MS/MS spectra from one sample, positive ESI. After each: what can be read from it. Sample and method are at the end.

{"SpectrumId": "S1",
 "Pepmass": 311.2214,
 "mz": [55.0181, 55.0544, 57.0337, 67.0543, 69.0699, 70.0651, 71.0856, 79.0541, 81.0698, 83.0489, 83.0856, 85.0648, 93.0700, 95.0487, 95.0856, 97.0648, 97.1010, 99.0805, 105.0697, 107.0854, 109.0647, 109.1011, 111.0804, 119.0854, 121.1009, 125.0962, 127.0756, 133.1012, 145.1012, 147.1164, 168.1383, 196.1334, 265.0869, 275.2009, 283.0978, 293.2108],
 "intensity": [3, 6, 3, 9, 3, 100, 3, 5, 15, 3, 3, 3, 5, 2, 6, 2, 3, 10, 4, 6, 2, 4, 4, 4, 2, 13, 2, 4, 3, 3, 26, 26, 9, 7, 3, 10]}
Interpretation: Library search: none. Formula: undetermined. By mass alone: 125.0962 C8H13O+, 107.0854 C8H11+, 99.0805 C6H11O+, 95.0856 C7H11+, 93.0700 C7H9+, 81.0698 C6H9+, 79.0541 C6H7+, 70.0651 C4H8N+, 67.0543 C5H7+, 55.0544 C4H7+. Possible markers: 70.0651 (proline immonium). RT = 4.9 min

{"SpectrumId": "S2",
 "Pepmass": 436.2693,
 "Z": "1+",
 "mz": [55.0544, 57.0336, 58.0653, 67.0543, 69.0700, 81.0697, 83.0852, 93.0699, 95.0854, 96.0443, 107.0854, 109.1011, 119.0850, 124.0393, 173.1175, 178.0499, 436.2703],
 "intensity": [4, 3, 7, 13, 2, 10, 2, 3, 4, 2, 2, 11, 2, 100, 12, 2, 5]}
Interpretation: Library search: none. Formula candidates: C24H38NO6+, score 0.90. Assuming C24H38NO6+: main product ions: 173.1175 C9H17O3+, 109.1011 C8H13+, 95.0854 C7H11+, 81.0697 C6H9+, 67.0543 C5H7+, 55.0544 C4H7+. RT = 5.2 min

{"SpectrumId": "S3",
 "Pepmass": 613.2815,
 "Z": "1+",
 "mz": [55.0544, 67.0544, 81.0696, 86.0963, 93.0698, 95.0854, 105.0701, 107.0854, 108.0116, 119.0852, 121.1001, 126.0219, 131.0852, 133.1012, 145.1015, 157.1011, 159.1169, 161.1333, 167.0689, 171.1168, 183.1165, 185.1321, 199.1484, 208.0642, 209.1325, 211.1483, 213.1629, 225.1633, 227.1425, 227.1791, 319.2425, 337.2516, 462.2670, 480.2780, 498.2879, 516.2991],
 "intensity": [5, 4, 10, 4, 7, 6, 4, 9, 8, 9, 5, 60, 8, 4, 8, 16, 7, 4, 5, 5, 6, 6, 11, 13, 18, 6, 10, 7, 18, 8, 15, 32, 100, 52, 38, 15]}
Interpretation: Ion formula C26H49N2O10S2+; adduct and structure open. Class: Steroids and steroid derivatives. RT = 4.9 min.
Peak formulas, by exact mass: 55.0544 C4H7+ | 81.0696 C6H9+ | 86.0963 C5H12N+ | 93.0698 C7H9+ | 95.0854 C7H11+ | 107.0854 C8H11+ | 108.0116 C2H6NO2S+ | 119.0852 C9H11+ | 121.1001 C9H13+ | 126.0219 C2H8NO3S+ | 131.0852 C10H11+ | 133.1012 C10H13+ | 145.1015 C11H13+ | 157.1011 C12H13+ | 159.1169 C12H15+ | 161.1333 C12H17+ | 171.1168 C13H15+ | 183.1165 C14H15+ | 185.1321 C14H17+ | 199.1484 C15H19+ | 208.0642 C7H14NO4S+ | 211.1483 C16H19+ | 213.1629 C16H21+ | 225.1633 C17H21+ | 227.1425 C16H19O+ | 227.1791 C17H23+ | 319.2425 C24H31+ | 516.2991 C26H46NO7S+ (H3NO3S lost)

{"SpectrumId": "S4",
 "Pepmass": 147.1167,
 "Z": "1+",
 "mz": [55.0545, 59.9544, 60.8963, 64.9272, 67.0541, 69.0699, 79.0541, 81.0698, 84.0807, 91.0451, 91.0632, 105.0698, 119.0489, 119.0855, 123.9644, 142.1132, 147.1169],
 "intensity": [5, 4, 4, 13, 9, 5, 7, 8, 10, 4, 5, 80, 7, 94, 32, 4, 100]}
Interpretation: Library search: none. Formula: undetermined. Precursor loses C2H4 to 119.0855, C3H6 to 105.0698. By mass alone: 119.0855 C9H11+, 105.0698 C8H9+, 81.0698 C6H9+, 79.0541 C6H7+, 67.0541 C5H7+, 55.0545 C4H7+. RT = 5.2 min

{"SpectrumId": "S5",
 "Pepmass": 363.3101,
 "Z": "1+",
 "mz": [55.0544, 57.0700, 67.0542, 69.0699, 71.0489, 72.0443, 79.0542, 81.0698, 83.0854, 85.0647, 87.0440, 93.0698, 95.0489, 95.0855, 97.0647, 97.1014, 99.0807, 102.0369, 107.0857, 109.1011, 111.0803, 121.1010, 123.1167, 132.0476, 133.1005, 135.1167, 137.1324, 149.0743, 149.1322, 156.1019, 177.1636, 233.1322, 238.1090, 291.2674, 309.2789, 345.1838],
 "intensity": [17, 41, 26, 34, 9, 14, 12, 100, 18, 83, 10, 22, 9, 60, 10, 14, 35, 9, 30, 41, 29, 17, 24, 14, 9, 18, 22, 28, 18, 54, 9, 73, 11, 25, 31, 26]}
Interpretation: Tentative composition C20H43O5+. RT = 5.1 min.
Peak formulas, by exact mass: 55.0544 C4H7+ | 57.0700 C4H9+ | 67.0542 C5H7+ | 69.0699 C5H9+ | 71.0489 C4H7O+ | 79.0542 C6H7+ | 81.0698 C6H9+ | 83.0854 C6H11+ | 85.0647 C5H9O+ | 87.0440 C4H7O2+ | 93.0698 C7H9+ | 95.0489 C6H7O+ | 95.0855 C7H11+ | 97.0647 C6H9O+ | 97.1014 C7H13+ | 99.0807 C6H11O+ | 107.0857 C8H11+ | 109.1011 C8H13+ | 111.0803 C7H11O+ | 121.1010 C9H13+ | 123.1167 C9H15+ | 133.1005 C10H13+ | 135.1167 C10H15+ | 137.1324 C10H17+ | 149.1322 C11H17+ | 177.1636 C13H21+ (C7H22O5 lost) | 291.2674 C20H35O+ (H8O4 lost) | 309.2789 C20H37O2+ (3 H2O lost)

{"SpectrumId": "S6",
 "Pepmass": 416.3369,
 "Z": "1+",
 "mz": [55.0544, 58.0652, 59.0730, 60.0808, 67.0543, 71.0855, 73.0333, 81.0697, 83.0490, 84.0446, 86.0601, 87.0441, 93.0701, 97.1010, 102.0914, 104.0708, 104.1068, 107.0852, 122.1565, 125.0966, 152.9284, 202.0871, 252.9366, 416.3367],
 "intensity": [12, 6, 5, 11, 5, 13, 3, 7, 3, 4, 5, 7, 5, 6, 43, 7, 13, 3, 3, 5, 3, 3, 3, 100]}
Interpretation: Tentative composition C23H46NO5+. RT = 5.0 min.
Peak formulas, by exact mass: 55.0544 C4H7+ | 58.0652 C3H8N+ | 60.0808 C3H10N+ | 67.0543 C5H7+ | 71.0855 C5H11+ | 81.0697 C6H9+ | 83.0490 C5H7O+ | 84.0446 C4H6NO+ | 86.0601 C4H8NO+ | 87.0441 C4H7O2+ | 93.0701 C7H9+ | 97.1010 C7H13+ | 102.0914 C5H12NO+ | 104.0708 C4H10NO2+ | 104.1068 C5H14NO+ | 107.0852 C8H11+ | 125.0966 C8H13O+ | 416.3367 C23H46NO5+ (precursor)

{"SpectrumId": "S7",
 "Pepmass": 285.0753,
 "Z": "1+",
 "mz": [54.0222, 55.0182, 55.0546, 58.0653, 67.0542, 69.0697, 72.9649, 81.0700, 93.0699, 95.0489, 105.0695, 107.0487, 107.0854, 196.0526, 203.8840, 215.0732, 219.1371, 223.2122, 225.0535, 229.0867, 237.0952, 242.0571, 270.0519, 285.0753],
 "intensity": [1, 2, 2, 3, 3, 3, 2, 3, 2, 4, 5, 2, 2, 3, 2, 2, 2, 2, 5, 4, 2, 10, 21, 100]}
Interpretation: Likely formula C16H12O5 ([M+H]+, ion C16H13O5+). RT = 4.9 min.
Peak formulas, by exact mass: 55.0182 C3H3O+ | 55.0546 C4H7+ | 67.0542 C5H7+ | 95.0489 C6H7O+ (C10H6O4 lost) | 105.0695 C8H9+ (C8H4O5 lost) | 107.0487 C7H7O+ (C9H6O4 lost) | 196.0526 C13H8O2+• | 229.0867 C14H13O3+ (C2O2 lost) | 242.0571 C14H10O4+• | 270.0519 C15H10O5+• | 285.0753 C16H13O5+ (precursor)
Possible structures for C16H12O5 [M+H]+ (probability): Glycitein, COc1cc2c(=O)c(-c3ccc(O)cc3)coc2cc1O (0.30) | COc1cc2c(cc1O)C(=O)c1cc(O)c(C)cc1C2=O (0.03) | something else (0.67)

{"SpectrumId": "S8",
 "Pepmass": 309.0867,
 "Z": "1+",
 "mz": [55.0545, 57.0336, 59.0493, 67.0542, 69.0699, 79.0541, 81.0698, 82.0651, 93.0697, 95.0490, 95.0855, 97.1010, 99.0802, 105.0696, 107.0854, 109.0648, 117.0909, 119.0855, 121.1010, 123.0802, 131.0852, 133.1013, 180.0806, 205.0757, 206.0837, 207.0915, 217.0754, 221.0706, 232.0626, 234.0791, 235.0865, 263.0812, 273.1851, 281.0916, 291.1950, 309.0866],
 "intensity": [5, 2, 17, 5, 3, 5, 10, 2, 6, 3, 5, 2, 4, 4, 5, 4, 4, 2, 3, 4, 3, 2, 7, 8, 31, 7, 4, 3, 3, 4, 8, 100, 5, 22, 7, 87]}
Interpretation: Likely Flazin, O=C(O)c1cc2c([nH]c3ccccc32)c(-c2ccc(CO)o2)n1 (C17H12N2O4, [M+H]+). Class: Harmala alkaloids. RT = 5.0 min.
Peak formulas, by exact mass: 67.0542 C5H7+ | 79.0541 C6H7+ | 180.0806 C13H10N+ (C4H3NO4 lost) | 205.0757 C14H9N2+ (C3H4O4 lost) | 206.0837 C14H10N2+• | 207.0915 C14H11N2+ (C3H2O4 lost) | 235.0865 C15H11N2O+ (C2H2O3 lost) | 263.0812 C16H11N2O2+ (CH2O2 lost) | 281.0916 C16H13N2O3+ (CO lost) | 309.0866 C17H13N2O4+ (precursor)
Possible structures for C17H12N2O4 [M+H]+ (probability): Flazin, O=C(O)c1cc2c([nH]c3ccccc32)c(-c2ccc(CO)o2)n1 (0.72) | something else (0.28)

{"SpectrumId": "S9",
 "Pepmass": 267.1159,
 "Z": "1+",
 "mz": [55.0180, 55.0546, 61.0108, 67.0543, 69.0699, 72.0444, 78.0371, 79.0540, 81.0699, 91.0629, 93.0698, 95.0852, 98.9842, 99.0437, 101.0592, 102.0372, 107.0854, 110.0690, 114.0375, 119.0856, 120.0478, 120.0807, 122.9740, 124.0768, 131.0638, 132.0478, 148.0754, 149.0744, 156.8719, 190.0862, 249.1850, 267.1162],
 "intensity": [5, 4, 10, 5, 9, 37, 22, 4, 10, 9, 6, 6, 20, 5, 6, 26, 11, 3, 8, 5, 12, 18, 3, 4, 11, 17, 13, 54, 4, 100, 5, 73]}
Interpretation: Likely 3-[(2-phenylacetyl)amino]-N-(2-sulfanylethyl)propanamide, O=C(CCNC(=O)Cc1ccccc1)NCCS (C13H18N2O2S, [M+H]+). RT = 5.1 min.
Peak formulas, by exact mass: 55.0180 C3H3O+ | 55.0546 C4H7+ | 61.0108 C2H5S+ | 67.0543 C5H7+ | 69.0699 C5H9+ (C8H10N2O2S lost) | 72.0444 C3H6NO+ (C10H13NOS lost) | 78.0371 C2H8NS+ (C11H11NO2 lost) | 81.0699 C6H9+ (C7H10N2O2S lost) | 93.0698 C7H9+ from *Cc1ccccc1 | 95.0852 C7H11+ (C6H8N2O2S lost) | 99.0437 C5H7O2+ (C8H12N2S lost) | 101.0592 C5H9O2+ (C8H10N2S lost) | 102.0372 C4H8NS+ (C9H11NO2 lost) | 107.0854 C8H11+ (C5H8N2O2S lost) | 114.0375 C5H8NS+ (C8H11NO2 lost) | 119.0856 C9H11+ (C4H8N2O2S lost) | 120.0478 C4H10NOS+ from *CC(=O)NCCS | 120.0807 C8H10N+ (C5H9NO2S lost) | 131.0638 C5H11N2S+ (C8H8O2 lost) | 132.0478 C5H10NOS+ from *CCC(=O)NCCS | 148.0754 C9H10NO+ from *CNC(=O)Cc1ccccc1 | 149.0744 C5H13N2OS+ from *NCCC(=O)NCCS | 190.0862 C11H12NO2+ from *C(=O)CCNC(=O)Cc1ccccc1 | 267.1162 C13H19N2O2S+ (precursor)
Possible structures for C13H18N2O2S [M+H]+ (probability): 3-[(2-phenylacetyl)amino]-N-(2-sulfanylethyl)propanamide, O=C(CCNC(=O)Cc1ccccc1)NCCS (0.72) | something else (0.28)

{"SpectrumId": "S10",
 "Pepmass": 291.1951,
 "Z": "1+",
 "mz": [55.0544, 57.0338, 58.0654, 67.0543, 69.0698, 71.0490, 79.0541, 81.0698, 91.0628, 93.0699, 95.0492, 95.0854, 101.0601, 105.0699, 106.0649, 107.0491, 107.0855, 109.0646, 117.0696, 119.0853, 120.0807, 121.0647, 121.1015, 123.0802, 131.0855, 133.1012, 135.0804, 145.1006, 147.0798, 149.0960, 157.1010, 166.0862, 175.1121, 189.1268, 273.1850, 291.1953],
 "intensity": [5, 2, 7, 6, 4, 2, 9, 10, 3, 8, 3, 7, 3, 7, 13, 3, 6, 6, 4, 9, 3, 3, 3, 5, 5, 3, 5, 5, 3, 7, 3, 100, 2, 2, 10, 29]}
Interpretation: Ion formula C18H27O3+; adduct and structure open. Some main peaks are unassigned, so the spectrum may be mixed. RT = 5.0 min

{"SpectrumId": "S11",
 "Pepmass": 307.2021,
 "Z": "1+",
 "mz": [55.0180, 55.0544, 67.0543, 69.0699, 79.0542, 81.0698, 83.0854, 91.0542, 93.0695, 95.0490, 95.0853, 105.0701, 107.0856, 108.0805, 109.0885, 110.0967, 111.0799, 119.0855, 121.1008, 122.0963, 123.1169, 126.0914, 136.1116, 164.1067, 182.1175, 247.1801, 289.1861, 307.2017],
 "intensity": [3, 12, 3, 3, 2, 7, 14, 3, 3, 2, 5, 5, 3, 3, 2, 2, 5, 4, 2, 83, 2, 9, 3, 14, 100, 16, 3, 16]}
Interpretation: Tentative composition C17H27N2O3+. RT = 5.3 min.
Peak formulas, by exact mass: 55.0544 C4H7+ | 81.0698 C6H9+ | 83.0854 C6H11+ | 95.0853 C7H11+ | 105.0701 C8H9+ | 111.0799 C7H11O+ (C10H16N2O2 lost) | 122.0963 C8H12N+ (C9H15NO3 lost) | 126.0914 C7H12NO+ (C10H15NO2 lost) | 164.1067 C10H14NO+ (C7H13NO2 lost) | 182.1175 C10H16NO2+ (C7H11NO lost) | 247.1801 C15H23N2O+ (C2H4O2 lost) | 307.2017 C17H27N2O3+ (precursor)

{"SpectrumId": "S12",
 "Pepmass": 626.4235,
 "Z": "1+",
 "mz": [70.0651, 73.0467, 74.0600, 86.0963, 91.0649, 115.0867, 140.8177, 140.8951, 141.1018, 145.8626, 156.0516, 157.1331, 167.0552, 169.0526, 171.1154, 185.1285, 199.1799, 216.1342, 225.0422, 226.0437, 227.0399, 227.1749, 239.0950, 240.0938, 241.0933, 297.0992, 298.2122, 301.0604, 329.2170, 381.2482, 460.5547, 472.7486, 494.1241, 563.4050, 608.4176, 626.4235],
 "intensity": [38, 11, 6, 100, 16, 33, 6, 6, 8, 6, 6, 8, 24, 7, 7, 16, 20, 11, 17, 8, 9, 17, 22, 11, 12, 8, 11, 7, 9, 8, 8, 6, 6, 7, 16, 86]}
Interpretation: Likely formula C30H55N7O7 ([M+H]+, ion C30H56N7O7+). Class: Carboxylic acids and derivatives. RT = 5.0 min.
Peak formulas, by exact mass: 70.0651 C4H8N+ | 74.0600 C3H8NO+ | 86.0963 C5H12N+ | 115.0867 C5H11N2O+ | 141.1018 C7H13N2O+ | 157.1331 C8H17N2O+ | 167.0552 C5H11O6+ | 185.1285 C9H17N2O2+ | 199.1799 C11H23N2O+ | 216.1342 C9H18N3O3+ | 225.0422 C13H7NO3+• | 227.1749 C12H23N2O2+ | 240.0938 C5H14N5O6+ | 241.0933 C9H13N4O4+ | 298.2122 C15H28N3O3+ | 626.4235 C30H56N7O7+ (precursor)

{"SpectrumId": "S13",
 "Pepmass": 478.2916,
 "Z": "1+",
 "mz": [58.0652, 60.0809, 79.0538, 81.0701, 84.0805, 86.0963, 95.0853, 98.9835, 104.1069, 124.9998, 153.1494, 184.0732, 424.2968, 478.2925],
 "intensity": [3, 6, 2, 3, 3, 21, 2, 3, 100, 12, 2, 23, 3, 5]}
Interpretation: Likely formula C23H44NO7P ([M+H]+, ion C23H45NO7P+). Class: Glycerophospholipids. RT = 5.3 min.
Peak formulas, by exact mass: 60.0809 C3H10N+ | 86.0963 C5H12N+ | 104.1069 C5H14NO+ | 124.9998 C2H6O4P+ | 184.0732 C5H15NO4P+ | 478.2925 C23H45NO7P+ (precursor)

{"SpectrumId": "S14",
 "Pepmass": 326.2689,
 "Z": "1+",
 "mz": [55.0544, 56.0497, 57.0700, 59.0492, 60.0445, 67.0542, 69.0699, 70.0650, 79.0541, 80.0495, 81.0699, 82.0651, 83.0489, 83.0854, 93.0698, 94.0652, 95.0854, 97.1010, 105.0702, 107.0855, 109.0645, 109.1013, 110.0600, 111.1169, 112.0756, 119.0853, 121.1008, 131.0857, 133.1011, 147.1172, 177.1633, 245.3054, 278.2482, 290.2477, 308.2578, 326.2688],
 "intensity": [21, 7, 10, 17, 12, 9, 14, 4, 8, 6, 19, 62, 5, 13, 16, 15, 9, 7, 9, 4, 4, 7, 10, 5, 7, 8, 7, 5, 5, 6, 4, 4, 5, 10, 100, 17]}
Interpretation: Tentatively the lipid SPB 19:3;O3 (C19H35NO3, [M+H]+). RT = 5.0 min.
Peak formulas, by exact mass: 55.0544 C4H7+ | 56.0497 C3H6N+ | 57.0700 C4H9+ | 59.0492 C3H7O+ | 60.0445 C2H6NO+ | 67.0542 C5H7+ | 69.0699 C5H9+ | 70.0650 C4H8N+ | 79.0541 C6H7+ | 80.0495 C5H6N+ | 81.0699 C6H9+ | 82.0651 C5H8N+ | 83.0489 C5H7O+ | 83.0854 C6H11+ | 93.0698 C7H9+ | 94.0652 C6H8N+ | 95.0854 C7H11+ | 97.1010 C7H13+ | 105.0702 C8H9+ | 107.0855 C8H11+ | 109.0645 C7H9O+ | 109.1013 C8H13+ | 110.0600 C6H8NO+ | 111.1169 C8H15+ | 112.0756 C6H10NO+ | 119.0853 C9H11+ | 121.1008 C9H13+ | 131.0857 C10H11+ (C9H25NO3 lost) | 133.1011 C10H13+ (C9H23NO3 lost) | 147.1172 C11H15+ (C8H21NO3 lost) | 177.1633 C13H21+ (C6H15NO3 lost) | 278.2482 C18H32NO+ (CH4O2 lost) | 290.2477 C19H32NO+ (2 H2O lost) | 308.2578 C19H34NO2+ (H2O lost) | 326.2688 C19H36NO3+ (precursor)

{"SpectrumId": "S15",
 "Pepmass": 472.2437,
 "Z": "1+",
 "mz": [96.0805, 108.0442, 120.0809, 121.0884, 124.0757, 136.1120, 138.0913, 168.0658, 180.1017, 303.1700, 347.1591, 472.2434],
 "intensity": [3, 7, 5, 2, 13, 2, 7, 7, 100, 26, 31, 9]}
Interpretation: Tentative composition C25H34N3O6+. Another ion of the same compound would help confirm this. RT = 4.9 min.
Peak formulas, by exact mass: 108.0442 C6H6NO+ | 120.0809 C8H10N+ | 124.0757 C7H10NO+ | 138.0913 C8H12NO+ | 168.0658 C8H10NO3+ | 180.1017 C10H14NO2+ | 303.1700 C17H23N2O3+ (C8H11NO3 lost) | 347.1591 C18H23N2O5+ (C7H11NO lost) | 472.2434 C25H34N3O6+ (precursor)

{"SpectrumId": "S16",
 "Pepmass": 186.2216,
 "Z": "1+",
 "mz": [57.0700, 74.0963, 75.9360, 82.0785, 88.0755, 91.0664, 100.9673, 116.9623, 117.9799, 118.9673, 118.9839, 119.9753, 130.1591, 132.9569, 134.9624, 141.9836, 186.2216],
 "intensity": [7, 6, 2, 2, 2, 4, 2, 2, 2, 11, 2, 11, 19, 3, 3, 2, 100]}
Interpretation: Ion formula C12H28N+; adduct and structure open. RT = 5.2 min

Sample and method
Organism or sample type: Mus musculus
Acquired on: Q Exactive
Sample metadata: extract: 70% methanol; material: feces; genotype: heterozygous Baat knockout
Study: BAAT knockout mouse metabolome
MassIVE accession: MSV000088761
